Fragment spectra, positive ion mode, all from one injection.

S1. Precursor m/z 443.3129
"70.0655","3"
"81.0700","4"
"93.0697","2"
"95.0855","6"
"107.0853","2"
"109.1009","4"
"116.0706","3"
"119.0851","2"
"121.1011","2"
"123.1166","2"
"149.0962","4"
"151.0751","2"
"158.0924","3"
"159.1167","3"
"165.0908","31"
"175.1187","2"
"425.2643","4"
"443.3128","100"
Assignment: Low-mass fragments fit 159.1167 C12H15+, 158.0924 C6H12N3O2+, 149.0962 C10H13O+, 119.0851 C9H11+, 116.0706 C5H10NO2+, 109.1009 C8H13+, 107.0853 C8H11+, 95.0855 C7H11+, 93.0697 C7H9+, 81.0700 C6H9+, 70.0655 C4H8N+. Formula candidates: C24H39N6O2+ 0.26. RT = 380 s

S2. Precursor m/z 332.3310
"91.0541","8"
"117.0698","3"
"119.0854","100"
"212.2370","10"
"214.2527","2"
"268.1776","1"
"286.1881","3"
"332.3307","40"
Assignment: Tentatively dodecyl-[(4-ethylphenyl)methyl]-dimethylazanium, CCCCCCCCCCCC[N+](C)(C)Cc1ccc(CC)cc1 or a related isomer (C23H42N, [M]+). Estimated probability 0.52. RT = 385 s.
Ranked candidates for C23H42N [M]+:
- dodecyl-[(4-ethylphenyl)methyl]-dimethylazanium, CCCCCCCCCCCC[N+](C)(C)Cc1ccc(CC)cc1: 0.48
- something else: 0.52
Peaks:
- 91.0541: C7H7+
- 119.0854: C9H11+
- 212.2370: C14H30N+
- 332.3307: precursor

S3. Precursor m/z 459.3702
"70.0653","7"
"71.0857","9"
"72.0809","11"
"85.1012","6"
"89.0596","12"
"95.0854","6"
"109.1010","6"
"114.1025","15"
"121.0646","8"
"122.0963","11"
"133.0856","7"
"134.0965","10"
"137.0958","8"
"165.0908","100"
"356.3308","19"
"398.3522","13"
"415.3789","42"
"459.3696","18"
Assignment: Low-mass fragments fit 137.0958 C9H13O+, 134.0965 C9H12N+, 122.0963 C8H12N+, 121.0646 C8H9O+, 114.1025 C5H12N3+, 109.1010 C8H13+, 95.0854 C7H11+, 89.0596 C4H9O2+, 85.1012 C6H13+, 72.0809 C4H10N+, 71.0857 C5H11+, 70.0653 C4H8N+. RT = 385 s

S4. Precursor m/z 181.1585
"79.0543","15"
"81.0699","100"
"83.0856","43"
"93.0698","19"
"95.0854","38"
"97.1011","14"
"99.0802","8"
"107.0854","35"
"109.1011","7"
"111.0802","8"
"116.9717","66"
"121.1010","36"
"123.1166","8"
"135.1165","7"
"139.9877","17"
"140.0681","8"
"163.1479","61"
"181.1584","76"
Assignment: Likely 5-Dodecanolide, CCCCCCCC1CCCC(=O)O1 or a close isomer (C12H22O2, [M+H-H2O]+). Estimated probability 0.73. RT = 388 s.
Peaks:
- 79.0543: C6H7+
- 81.0699: C6H9+
- 83.0856: C6H11+ (C6H10O lost)
- 93.0698: C7H9+ (C5H12O lost)
- 95.0854: C7H11+ (C5H10O lost)
- 97.1011: C7H13+ (C5H8O lost)
- 99.0802: C6H11O+ (C6H10 lost)
- 107.0854: C8H11+ (C4H10O lost)
- 109.1011: C8H13+ (C4H8O lost)
- 111.0802: C7H11O+ (C5H10 lost)
- 163.1479: C12H19+ (H2O lost)
- 181.1584: precursor

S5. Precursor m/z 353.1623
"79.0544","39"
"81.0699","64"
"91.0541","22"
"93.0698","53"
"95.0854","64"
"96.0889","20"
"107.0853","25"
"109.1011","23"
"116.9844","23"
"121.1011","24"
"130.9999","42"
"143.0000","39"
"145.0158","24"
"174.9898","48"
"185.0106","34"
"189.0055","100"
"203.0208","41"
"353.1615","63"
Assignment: Low-mass fragments fit 109.1011 C8H13+, 107.0853 C8H11+, 95.0854 C7H11+, 93.0698 C7H9+, 91.0541 C7H7+, 81.0699 C6H9+, 79.0544 C6H7+. Formula candidates: C17H26N2O4P+ 0.40. RT = 388 s

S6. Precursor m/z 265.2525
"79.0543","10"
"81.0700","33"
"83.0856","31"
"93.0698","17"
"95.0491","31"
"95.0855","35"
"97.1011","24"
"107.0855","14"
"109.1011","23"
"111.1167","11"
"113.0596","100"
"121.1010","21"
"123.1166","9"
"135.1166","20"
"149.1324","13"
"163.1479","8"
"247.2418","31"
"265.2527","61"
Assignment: The ion is C18H33O+. Estimated probability 1.00. RT = 393 s.
Peaks:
- 79.0543: C6H7+
- 81.0700: C6H9+
- 83.0856: C6H11+
- 93.0698: C7H9+
- 95.0491: C6H7O+
- 95.0855: C7H11+
- 97.1011: C7H13+
- 107.0855: C8H11+
- 109.1011: C8H13+
- 111.1167: C8H15+
- 149.1324: C11H17+
- 163.1479: C12H19+
- 247.2418: C18H31+ (H2O lost)
- 265.2527: precursor

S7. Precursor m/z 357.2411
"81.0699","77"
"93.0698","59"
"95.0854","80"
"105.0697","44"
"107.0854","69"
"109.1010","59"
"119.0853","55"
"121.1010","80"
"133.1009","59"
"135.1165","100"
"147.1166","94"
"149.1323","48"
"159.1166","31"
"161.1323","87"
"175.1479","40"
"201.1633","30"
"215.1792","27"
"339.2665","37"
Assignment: Ion formula probably C21H34NaO3+. Another ion of the same compound would help confirm this. Estimated probability 0.58. RT = 396 s.
Peaks:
- 81.0699: C6H9+
- 93.0698: C7H9+
- 95.0854: C7H11+
- 105.0697: C8H9+
- 107.0854: C8H11+
- 109.1010: C8H13+
- 119.0853: C9H11+
- 147.1166: C11H15+
- 149.1323: C11H17+
- 159.1166: C12H15+
- 161.1323: C12H17+
- 175.1479: C13H19+
- 201.1633: C15H21+
- 215.1792: C16H23+

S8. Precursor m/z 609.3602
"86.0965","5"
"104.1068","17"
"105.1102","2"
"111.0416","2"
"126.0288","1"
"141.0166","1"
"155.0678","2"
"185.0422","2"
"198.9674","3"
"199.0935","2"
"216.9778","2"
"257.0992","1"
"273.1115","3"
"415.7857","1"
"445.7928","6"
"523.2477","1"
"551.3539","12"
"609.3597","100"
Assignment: Low-mass fragments fit 104.1068 C5H14NO+, 86.0965 C5H12N+. RT = 399 s

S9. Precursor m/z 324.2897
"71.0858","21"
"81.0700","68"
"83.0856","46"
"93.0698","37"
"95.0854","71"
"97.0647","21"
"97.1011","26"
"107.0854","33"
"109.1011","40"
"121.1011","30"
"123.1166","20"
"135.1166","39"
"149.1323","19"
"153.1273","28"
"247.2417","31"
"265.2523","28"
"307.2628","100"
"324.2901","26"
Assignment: Likely formula C20H34O2 ([M+NH4]+, ion C20H38NO2+). Estimated probability 0.81. RT = 402 s.
Peaks:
- 71.0858: C5H11+
- 81.0700: C6H9+
- 83.0856: C6H11+
- 93.0698: C7H9+
- 95.0854: C7H11+
- 97.0647: C6H9O+
- 97.1011: C7H13+
- 107.0854: C8H11+
- 109.1011: C8H13+
- 149.1323: C11H17+
- 153.1273: C10H17O+
- 247.2417: C18H31+ (C2H7NO2 lost)
- 265.2523: C18H33O+ (C2H5NO lost)
- 307.2628: C20H35O2+ (NH3 lost)
- 324.2901: precursor

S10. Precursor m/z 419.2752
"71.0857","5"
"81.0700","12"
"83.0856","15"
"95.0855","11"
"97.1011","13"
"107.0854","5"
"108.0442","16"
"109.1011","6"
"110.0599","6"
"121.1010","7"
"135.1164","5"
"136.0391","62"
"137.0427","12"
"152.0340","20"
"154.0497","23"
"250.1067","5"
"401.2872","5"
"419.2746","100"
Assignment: Low-mass fragments fit 154.0497 C7H8NO3+, 110.0599 C6H8NO+, 109.1011 C8H13+, 108.0442 C6H6NO+, 107.0854 C8H11+, 97.1011 C7H13+, 95.0855 C7H11+, 83.0856 C6H11+, 81.0700 C6H9+, 71.0857 C5H11+. RT = 406 s

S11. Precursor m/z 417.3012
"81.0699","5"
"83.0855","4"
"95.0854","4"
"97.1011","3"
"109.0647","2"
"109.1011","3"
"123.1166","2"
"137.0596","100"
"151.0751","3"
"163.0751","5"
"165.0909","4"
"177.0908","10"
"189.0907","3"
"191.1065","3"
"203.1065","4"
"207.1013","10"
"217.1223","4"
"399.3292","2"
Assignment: Low-mass fragments fit 81.0699 C6H9+. Formula candidates: C26H41O4+ 0.43. RT = 412 s

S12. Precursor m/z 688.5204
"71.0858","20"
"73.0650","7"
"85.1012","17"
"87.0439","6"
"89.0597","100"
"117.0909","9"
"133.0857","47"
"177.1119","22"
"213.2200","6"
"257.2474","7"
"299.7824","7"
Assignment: Tentatively CCCCCCCCCCCCOCCOCCOCCOCCOCCOCCOCCOCCOCCOCCOCCO or a related isomer (C34H70O12, [M+NH4]+). Estimated probability 0.56. RT = 418 s.
Ranked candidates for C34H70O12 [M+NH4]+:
- CCCCCCCCCCCCOCCOCCOCCOCCOCCOCCOCCOCCOCCOCCOCCO: 0.56
- something else: 0.44
Peaks:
- 71.0858: C5H11+
- 73.0650: C4H9O+
- 85.1012: C6H13+
- 87.0439: C4H7O2+
- 89.0597: C4H9O2+
- 117.0909: C6H13O2+
- 177.1119: C8H17O4+
- 257.2474: C16H33O2+

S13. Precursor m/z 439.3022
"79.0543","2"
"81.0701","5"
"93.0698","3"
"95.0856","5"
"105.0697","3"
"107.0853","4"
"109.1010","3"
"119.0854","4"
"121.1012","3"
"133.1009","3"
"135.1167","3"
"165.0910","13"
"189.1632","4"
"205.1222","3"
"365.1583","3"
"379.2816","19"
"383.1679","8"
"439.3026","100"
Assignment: Losses from the precursor: C2H4O2 to 379.2816. Low-mass fragments fit 165.0910 C10H13O2+, 119.0854 C9H11+, 109.1010 C8H13+, 107.0853 C8H11+, 105.0697 C8H9+, 95.0856 C7H11+, 93.0698 C7H9+, 81.0701 C6H9+, 79.0543 C6H7+. RT = 420 s

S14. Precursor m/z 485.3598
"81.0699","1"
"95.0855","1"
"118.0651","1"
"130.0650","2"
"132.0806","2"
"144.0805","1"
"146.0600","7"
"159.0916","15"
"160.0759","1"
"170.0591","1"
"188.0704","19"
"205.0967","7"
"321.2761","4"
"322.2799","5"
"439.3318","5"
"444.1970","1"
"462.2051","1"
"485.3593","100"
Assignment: Low-mass fragments fit 159.0916 C10H11N2+, 144.0805 C10H10N+, 132.0806 C9H10N+, 130.0650 C9H8N+, 118.0651 C8H8N+, 95.0855 C7H11+, 81.0699 C6H9+. Formula candidates: C27H45N6O2+ 0.14. RT = 423 s

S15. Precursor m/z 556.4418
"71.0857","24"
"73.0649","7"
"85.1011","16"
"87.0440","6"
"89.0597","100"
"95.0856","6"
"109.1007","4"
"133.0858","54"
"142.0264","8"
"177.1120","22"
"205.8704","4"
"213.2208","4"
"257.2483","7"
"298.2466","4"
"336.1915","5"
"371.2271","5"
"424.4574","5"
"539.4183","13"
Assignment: Tentatively Octaethylene glycol monododecyl ether, CCCCCCCCCCCCOCCOCCOCCOCCOCCOCCOCCOCCO or a related isomer (C28H58O9, [M+NH4]+). Estimated probability 0.52. RT = 425 s.
Ranked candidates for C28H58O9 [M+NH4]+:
- Octaethylene glycol monododecyl ether, CCCCCCCCCCCCOCCOCCOCCOCCOCCOCCOCCOCCO: 0.34
- something else: 0.66
Peaks:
- 71.0857: C5H11+
- 73.0649: C4H9O+
- 85.1011: C6H13+
- 87.0440: C4H7O2+
- 89.0597: C4H9O2+
- 95.0856: C7H11+
- 109.1007: C8H13+
- 177.1120: C8H17O4+
- 213.2208: C14H29O+
- 371.2271: C16H35O9+

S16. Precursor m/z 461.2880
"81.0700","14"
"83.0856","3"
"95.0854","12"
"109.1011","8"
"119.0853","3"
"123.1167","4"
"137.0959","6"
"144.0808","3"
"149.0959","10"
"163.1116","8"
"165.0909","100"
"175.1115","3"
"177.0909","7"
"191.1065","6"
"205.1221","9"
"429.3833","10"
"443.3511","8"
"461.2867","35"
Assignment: Low-mass fragments fit 163.1116 C11H15O+, 149.0959 C10H13O+, 137.0959 C9H13O+, 109.1011 C8H13+, 95.0854 C7H11+, 81.0700 C6H9+. Formula candidates: C27H41O6+ 0.10. RT = 427 s

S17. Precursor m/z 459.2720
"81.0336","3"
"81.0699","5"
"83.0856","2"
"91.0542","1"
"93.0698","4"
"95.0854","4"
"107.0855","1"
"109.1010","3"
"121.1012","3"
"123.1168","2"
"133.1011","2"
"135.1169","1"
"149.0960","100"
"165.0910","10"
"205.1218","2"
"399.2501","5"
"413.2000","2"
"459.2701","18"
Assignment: Low-mass fragments fit 165.0910 C10H13O2+, 149.0960 C10H13O+. Formula candidates: C20H44O9P+ 0.10. RT = 449 s

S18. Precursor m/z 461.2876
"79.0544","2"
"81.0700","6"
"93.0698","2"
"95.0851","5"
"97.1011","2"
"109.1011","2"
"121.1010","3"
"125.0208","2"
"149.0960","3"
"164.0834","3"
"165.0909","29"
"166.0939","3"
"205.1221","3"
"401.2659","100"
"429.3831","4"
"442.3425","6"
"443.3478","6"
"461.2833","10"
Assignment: Losses from the precursor: C2H4O2 to 401.2659. Low-mass fragments fit 165.0909 C10H13O2+, 81.0700 C6H9+. RT = 454 s

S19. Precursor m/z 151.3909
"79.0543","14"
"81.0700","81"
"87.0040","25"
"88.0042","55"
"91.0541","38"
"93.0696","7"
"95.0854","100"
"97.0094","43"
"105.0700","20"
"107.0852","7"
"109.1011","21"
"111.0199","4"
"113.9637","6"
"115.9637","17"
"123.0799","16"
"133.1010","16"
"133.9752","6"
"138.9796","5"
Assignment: Unknown. RT = 455 s

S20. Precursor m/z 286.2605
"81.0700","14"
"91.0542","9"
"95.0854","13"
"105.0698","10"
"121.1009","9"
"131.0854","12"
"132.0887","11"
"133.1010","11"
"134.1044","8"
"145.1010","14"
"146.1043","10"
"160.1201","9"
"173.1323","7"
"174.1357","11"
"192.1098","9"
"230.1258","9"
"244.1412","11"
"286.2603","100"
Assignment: Low-mass fragments fit 81.0700 C6H9+. RT = 456 s

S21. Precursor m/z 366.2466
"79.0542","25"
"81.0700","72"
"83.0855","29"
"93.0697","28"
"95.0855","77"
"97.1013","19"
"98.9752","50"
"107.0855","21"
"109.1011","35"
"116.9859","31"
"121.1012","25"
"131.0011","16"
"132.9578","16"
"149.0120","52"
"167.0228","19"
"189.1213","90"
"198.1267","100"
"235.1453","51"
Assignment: Low-mass fragments fit 109.1011 C8H13+, 107.0855 C8H11+, 97.1013 C7H13+, 95.0855 C7H11+, 93.0697 C7H9+, 83.0855 C6H11+, 81.0700 C6H9+, 79.0542 C6H7+. RT = 456 s

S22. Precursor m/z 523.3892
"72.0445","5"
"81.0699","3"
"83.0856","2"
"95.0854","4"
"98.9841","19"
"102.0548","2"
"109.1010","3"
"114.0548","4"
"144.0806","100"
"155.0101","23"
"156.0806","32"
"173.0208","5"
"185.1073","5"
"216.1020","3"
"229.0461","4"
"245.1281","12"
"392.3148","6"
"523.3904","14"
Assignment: Low-mass fragments fit 156.0806 C11H10N+, 144.0806 C10H10N+. Formula candidates: C33H51N2O3+ 0.26. RT = 460 s

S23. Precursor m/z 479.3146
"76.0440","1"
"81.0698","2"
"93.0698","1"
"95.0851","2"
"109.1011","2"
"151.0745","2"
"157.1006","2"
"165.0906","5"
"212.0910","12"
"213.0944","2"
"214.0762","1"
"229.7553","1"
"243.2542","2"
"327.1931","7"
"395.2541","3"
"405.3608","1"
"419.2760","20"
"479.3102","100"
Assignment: Low-mass fragments fit 157.1006 C12H13+, 109.1011 C8H13+, 95.0851 C7H11+, 93.0698 C7H9+, 81.0698 C6H9+. RT = 461 s

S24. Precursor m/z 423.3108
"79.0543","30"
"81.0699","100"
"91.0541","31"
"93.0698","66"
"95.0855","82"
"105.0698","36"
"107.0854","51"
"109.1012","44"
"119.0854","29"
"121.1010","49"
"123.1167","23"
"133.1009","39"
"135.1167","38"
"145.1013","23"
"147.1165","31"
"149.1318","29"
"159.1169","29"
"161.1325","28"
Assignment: Ion formula probably C25H43O5+. RT = 464 s.
Peaks:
- 79.0543: C6H7+
- 81.0699: C6H9+
- 91.0541: C7H7+
- 93.0698: C7H9+
- 95.0855: C7H11+
- 105.0698: C8H9+
- 107.0854: C8H11+
- 109.1012: C8H13+
- 119.0854: C9H11+
- 145.1013: C11H13+
- 147.1165: C11H15+
- 149.1318: C11H17+
- 159.1169: C12H15+
- 161.1325: C12H17+

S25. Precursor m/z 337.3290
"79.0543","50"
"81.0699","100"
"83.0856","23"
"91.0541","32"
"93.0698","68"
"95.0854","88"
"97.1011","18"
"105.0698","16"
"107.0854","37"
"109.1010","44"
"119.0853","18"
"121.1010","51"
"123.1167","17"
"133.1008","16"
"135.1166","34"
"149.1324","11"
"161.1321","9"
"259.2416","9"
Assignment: Low-mass fragments fit 119.0853 C9H11+, 109.1010 C8H13+, 107.0854 C8H11+, 105.0698 C8H9+, 97.1011 C7H13+, 95.0854 C7H11+, 93.0698 C7H9+, 91.0541 C7H7+, 83.0856 C6H11+, 81.0699 C6H9+, 79.0543 C6H7+. RT = 472 s

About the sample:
Organisms in the study include: Homo sapiens, Solanum lycopersicum
MS platform: Q Exactive
Preparation in this study: Extraction in 70/30 MeOH/water, Oasis HLB SPE, resuspended with amitriptyline internal standard. UHPLC Kinetex C18 or C18 polar column, water/acetonitrile with formic acid, Q Exactive positive mode, data-dependent MS2.
Method: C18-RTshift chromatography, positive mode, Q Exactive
Extract: 70/30 methanol/water, SPE
Group: mixture percent fecal 1_fecal 2_tomato_serum: 75_0_0_25
Material: mixture of extracts
Dataset: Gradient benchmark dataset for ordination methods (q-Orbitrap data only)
